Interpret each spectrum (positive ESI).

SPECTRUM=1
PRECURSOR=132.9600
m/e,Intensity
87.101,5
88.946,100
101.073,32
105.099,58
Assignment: Reads as inorganic or metal-containing ion. This scan alone may not settle the call. (p = 0.78). Observed at 10.8 min.

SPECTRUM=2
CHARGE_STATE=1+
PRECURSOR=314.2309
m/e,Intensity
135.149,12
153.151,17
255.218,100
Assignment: Best ion formula, uncertain: C17H32NO4+. This scan alone may not settle the call. (p = 0.66). Observed at 10.8 min.

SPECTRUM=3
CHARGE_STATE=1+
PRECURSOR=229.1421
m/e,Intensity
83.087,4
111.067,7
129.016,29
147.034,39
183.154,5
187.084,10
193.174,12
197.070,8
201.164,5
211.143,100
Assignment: Best ion formula, uncertain: C12H21O4+. This scan alone may not settle the call. Much of the strong signal is not assigned to this ion. Observed at 10.8 min.

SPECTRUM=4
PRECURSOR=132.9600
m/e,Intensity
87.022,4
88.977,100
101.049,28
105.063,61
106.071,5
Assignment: Reads as inorganic or metal-containing ion. This scan alone may not settle the call. (p = 0.78). Observed at 10.8 min.

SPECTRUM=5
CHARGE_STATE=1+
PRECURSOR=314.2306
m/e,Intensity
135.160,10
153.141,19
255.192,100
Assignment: Best ion formula, uncertain: C17H32NO4+. This scan alone may not settle the call. Much of the strong signal is not assigned to this ion. Observed at 10.8 min.

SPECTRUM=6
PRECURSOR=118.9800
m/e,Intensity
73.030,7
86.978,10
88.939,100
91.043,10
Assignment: Reads as inorganic or metal-containing ion. This scan alone may not settle the call. (p = 0.78). Observed at 10.8 min.

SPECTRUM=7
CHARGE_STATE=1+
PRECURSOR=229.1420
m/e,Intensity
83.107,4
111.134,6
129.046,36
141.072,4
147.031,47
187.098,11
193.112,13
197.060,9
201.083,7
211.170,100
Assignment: Best ion formula, uncertain: C12H21O4+. This scan alone may not settle the call. Much of the strong signal is not assigned to this ion. Observed at 10.8 min.

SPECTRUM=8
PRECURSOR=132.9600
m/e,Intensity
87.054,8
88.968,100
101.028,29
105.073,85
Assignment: Reads as inorganic or metal-containing ion. This scan alone may not settle the call. (p = 0.78). Observed at 10.8 min.

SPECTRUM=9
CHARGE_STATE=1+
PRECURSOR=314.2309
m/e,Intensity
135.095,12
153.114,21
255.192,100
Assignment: Best ion formula, uncertain: C17H32NO4+. This scan alone may not settle the call. Much of the strong signal is not assigned to this ion. Observed at 10.8 min.

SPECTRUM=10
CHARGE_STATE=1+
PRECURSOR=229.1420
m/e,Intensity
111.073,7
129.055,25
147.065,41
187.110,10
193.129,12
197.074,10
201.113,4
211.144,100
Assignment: Best ion formula, uncertain: C12H21O4+. This scan alone may not settle the call. Much of the strong signal is not assigned to this ion. Observed at 10.8 min.

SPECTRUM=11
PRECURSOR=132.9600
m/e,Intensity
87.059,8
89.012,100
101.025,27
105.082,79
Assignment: Reads as inorganic or metal-containing ion. This scan alone may not settle the call. (p = 0.78). Observed at 10.8 min.

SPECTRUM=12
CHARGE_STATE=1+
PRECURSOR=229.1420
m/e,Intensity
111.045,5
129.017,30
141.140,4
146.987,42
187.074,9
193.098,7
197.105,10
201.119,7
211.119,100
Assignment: Best ion formula, uncertain: C12H21O4+. This scan alone may not settle the call. Much of the strong signal is not assigned to this ion. Observed at 10.8 min.

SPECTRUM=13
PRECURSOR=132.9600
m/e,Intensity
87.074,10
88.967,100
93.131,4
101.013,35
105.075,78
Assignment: Reads as inorganic or metal-containing ion. This scan alone may not settle the call. (p = 0.78). Observed at 10.8 min.

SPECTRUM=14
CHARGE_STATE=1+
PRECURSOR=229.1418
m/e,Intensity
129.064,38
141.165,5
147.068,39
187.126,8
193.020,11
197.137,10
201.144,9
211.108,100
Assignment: Best ion formula, uncertain: C12H21O4+. This scan alone may not settle the call. Much of the strong signal is not assigned to this ion. Observed at 10.8 min.

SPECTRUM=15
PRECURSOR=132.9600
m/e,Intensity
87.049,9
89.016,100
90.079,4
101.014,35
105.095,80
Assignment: Reads as inorganic or metal-containing ion. This scan alone may not settle the call. (p = 0.78). Observed at 10.8 min.

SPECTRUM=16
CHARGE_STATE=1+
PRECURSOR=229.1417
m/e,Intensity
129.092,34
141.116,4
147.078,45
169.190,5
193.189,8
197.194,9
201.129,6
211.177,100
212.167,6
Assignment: Best ion formula, uncertain: C12H21O4+. This scan alone may not settle the call. Much of the strong signal is not assigned to this ion. Observed at 10.8 min.

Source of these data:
Organism: Homo sapiens
Instrument: LTQ Orbitrap Velos (Thermo Scientific)
Material: maternal plasma
Dataset: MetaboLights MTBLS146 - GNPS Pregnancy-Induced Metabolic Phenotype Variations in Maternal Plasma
